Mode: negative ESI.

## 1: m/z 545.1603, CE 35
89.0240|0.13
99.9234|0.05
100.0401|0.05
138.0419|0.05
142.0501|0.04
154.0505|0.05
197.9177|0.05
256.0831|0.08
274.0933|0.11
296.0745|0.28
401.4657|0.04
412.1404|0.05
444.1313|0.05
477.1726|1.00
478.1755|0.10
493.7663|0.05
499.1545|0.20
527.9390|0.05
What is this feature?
Tentative composition C20H30N2NaO14-. Another ion of the same compound would help confirm this. Observed at 273 s.
Fragment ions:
- 89.0240 C3H5O3-
- 100.0401 C4H6NO2-
- 142.0501 C6H8NO3-
- 154.0505 C7H8NO3-
- 256.0831 C11H14NO6-
- 274.0933 C11H16NO7-
- 296.0745 C11H15NNaO7-
- 477.1726 C19H29N2O12- loss of CHNaO2
- 499.1545 C19H28N2NaO12- loss of CH2O2

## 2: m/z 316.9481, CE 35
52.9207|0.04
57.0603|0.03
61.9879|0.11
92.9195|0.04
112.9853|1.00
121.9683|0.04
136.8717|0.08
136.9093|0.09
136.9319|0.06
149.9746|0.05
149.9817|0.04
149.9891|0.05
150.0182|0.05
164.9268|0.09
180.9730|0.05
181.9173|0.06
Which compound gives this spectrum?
Likely inorganic or metal-containing ion. Observed at 716 s.

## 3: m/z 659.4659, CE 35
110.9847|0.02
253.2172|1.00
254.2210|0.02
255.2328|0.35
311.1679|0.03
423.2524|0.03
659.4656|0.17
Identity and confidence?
Likely formula C36H69O8P ([M-H]-, ion C36H68O8P-). Class: Glycerophospholipids. Observed at 636 s.
Ranked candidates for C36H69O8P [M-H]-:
- CCCCC=CCCCCCCCCCC(=O)OC(COC(=O)CCCCCCCCCCCCCCC)COP(=O)(O)OC: 29%
- none of these: 71%
Fragment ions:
- 253.2172 C16H29O2-
- 255.2328 C16H31O2-
- 659.4656 precursor

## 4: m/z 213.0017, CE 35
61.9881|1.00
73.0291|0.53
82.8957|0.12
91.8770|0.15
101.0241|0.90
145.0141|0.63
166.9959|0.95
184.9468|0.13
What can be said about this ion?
Composition C6H6NaO7-; not identified further. Another ion of the same compound would help confirm this. Observed at 70 s.
Fragment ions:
- 73.0291 C3H5O2-
- 101.0241 C4H5O3-
- 145.0141 C5H5O5- loss of CHNaO2
- 166.9959 C5H4NaO5- loss of CH2O2

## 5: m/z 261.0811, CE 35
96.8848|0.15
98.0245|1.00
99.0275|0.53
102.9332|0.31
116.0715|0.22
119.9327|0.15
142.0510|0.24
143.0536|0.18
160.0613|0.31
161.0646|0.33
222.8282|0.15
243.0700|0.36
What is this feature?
Composition C10H14NO7-; not identified further. The selected precursor is its M+1 isotope peak. Observed at 266 s.

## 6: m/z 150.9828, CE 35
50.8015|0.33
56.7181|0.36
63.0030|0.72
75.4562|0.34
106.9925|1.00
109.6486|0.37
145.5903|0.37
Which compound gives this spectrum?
Tentative composition C2H3N2O4S-. Much of the strong signal is not assigned to this ion. Observed at 760 s.

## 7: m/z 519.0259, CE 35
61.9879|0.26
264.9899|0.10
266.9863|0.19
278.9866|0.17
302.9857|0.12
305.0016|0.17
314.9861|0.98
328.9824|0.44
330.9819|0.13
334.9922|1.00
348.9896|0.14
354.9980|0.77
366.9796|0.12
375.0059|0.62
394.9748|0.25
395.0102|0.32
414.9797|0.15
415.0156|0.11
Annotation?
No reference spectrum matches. Candidate ion formulas, none certain: C12H16N4O17P- (100% of fragment height). Observed at 566 s.

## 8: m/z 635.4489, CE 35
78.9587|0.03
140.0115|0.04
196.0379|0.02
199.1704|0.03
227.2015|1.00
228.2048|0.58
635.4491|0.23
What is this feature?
A weak lead: PE 28:0, C33H66NO8P, [M-H]-. The selected precursor is its M+1 isotope peak. Observed at 675 s.

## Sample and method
Species: Vibrio cholerae
Acquired on: Thermo Fusion Orbitrap
Strain: N16961 background
Material: bacterial cells
Method: rp neg
Genotype: wild type
Run details: sample source: Bacterial origin
Project: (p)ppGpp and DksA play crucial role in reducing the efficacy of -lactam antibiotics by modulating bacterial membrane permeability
